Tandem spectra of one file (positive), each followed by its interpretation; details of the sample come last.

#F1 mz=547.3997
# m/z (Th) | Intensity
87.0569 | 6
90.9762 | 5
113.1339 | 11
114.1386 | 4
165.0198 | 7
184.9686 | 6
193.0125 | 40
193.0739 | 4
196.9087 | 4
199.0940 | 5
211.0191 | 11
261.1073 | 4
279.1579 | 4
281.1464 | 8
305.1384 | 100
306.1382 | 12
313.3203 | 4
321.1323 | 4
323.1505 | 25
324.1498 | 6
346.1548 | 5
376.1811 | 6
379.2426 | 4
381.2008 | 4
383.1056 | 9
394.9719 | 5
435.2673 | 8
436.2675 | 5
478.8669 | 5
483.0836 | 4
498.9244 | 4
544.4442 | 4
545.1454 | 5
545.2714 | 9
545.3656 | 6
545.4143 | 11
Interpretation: Tentatively Tris(2-ethylhexyl)trimellitate, CCCCC(CC)COC(=O)c1ccc(C(=O)OCC(CC)CCCC)c(C(=O)OCC(CC)CCCC)c1 or a related isomer (C33H54O6, [M+H]+). Class: Benzene and substituted derivatives. Elutes at 9.6 min.
Chance of each structure for C33H54O6 [M+H]+: Tris(2-ethylhexyl)trimellitate, CCCCC(CC)COC(=O)c1ccc(C(=O)OCC(CC)CCCC)c(C(=O)OCC(CC)CCCC)c1 0.22; trioctyl benzene-1,2,4-tricarboxylate, CCCCCCCCOC(=O)c1ccc(C(=O)OCCCCCCCC)c(C(=O)OCCCCCCCC)c1 0.21; tris(2-methylheptyl) benzene-1,2,4-tricarboxylate, CCCCCC(C)COC(=O)c1ccc(C(=O)OCC(C)CCCCC)c(C(=O)OCC(C)CCCCC)c1 0.06; other 0.51
Fragment ions: m/z 321.1323 C17H21O6+; m/z 305.1384 C17H21O5+; m/z 193.0125 C9H5O5+

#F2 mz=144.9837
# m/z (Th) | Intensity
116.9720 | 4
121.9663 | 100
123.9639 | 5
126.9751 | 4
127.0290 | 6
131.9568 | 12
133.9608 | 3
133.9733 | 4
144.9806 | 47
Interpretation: Best ion formula, uncertain: C5H2N2NaS+. This scan alone may not settle the call. Some main peaks are unassigned, so the spectrum may be mixed. Elutes at 9.8 min.

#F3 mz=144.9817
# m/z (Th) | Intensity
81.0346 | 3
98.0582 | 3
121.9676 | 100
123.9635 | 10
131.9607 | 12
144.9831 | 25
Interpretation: Reads as inorganic or metal-containing ion. Elutes at 9.8 min.

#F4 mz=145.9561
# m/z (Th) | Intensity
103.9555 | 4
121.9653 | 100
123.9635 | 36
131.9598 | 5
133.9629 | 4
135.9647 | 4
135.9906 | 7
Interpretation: Reads as inorganic or metal-containing ion. Elutes at 9.9 min.

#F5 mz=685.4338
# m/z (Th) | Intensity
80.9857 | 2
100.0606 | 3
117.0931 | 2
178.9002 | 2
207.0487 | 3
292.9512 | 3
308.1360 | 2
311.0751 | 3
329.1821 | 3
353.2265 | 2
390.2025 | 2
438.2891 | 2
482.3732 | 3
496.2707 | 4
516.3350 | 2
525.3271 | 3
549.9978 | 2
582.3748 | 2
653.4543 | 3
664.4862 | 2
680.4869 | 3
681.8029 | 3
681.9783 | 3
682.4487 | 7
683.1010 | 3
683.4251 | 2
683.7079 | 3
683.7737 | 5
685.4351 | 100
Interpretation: The ion is C42H63NaO4P+. Another ion of the same compound would help confirm this. Elutes at 10.0 min.

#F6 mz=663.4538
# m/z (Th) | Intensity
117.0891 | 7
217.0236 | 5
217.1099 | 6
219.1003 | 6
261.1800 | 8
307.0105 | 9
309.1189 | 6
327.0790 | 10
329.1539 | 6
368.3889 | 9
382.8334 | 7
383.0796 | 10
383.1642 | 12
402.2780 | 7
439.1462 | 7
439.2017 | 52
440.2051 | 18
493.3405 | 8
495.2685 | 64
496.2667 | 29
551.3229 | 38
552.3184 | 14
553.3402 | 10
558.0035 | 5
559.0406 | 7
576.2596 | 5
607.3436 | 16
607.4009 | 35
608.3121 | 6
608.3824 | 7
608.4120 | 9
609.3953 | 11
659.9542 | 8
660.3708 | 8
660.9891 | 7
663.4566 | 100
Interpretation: C42H64O4P+; most likely C42H63O4P as [M+H]+. No structure assigned. Elutes at 10.0 min.

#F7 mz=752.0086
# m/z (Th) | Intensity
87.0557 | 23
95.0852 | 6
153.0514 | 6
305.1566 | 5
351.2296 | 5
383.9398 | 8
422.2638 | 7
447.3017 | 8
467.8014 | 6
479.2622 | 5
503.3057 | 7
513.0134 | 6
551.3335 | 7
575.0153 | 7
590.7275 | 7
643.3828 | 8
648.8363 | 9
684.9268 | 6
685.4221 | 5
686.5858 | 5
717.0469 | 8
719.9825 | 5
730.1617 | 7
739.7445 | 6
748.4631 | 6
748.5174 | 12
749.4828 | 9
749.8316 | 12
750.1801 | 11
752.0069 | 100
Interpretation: Mass differences fit CH4O to 719.9825. Small ions: 95.0852 C7H11+, 87.0557 C3H7N2O+. Elutes at 10.0 min.

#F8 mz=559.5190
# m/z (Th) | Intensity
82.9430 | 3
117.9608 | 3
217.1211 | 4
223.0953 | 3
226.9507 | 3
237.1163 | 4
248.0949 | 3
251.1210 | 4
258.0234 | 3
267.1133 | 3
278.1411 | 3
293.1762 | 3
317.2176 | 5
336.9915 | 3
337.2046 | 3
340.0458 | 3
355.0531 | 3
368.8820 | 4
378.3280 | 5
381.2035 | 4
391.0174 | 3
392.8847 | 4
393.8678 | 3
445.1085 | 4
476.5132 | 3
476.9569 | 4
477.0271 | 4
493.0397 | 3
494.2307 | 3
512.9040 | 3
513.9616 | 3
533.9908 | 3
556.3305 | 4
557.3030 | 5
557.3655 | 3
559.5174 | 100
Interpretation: Best ion formula, uncertain: C34H68N2NaO2+. Another ion of the same compound would help confirm this. Elutes at 10.3 min.

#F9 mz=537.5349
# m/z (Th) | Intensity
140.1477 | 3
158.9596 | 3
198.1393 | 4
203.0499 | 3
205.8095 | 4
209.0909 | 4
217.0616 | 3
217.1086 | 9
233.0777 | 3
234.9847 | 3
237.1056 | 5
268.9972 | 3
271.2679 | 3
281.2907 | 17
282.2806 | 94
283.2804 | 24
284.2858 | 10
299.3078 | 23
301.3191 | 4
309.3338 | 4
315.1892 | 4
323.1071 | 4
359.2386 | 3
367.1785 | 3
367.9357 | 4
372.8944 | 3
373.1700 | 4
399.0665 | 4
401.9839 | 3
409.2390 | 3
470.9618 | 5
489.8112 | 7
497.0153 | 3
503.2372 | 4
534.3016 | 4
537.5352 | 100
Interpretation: Best ion formula, uncertain: C34H69N2O2+. This scan alone may not settle the call. Elutes at 10.3 min.

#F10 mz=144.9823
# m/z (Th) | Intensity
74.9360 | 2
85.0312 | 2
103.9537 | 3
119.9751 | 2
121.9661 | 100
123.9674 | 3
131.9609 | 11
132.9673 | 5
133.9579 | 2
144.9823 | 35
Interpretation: Reads as inorganic or metal-containing ion. Elutes at 10.5 min.

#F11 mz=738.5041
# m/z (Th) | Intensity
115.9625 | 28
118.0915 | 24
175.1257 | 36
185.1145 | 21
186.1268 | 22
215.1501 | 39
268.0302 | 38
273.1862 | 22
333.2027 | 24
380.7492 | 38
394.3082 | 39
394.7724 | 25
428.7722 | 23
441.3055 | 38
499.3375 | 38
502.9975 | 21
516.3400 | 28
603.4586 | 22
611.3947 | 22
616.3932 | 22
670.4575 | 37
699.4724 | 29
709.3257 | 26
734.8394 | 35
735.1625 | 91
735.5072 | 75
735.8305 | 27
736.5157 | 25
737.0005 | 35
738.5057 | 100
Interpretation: Best ion formula, uncertain: C39H74NNaO8P+. Elutes at 10.5 min.
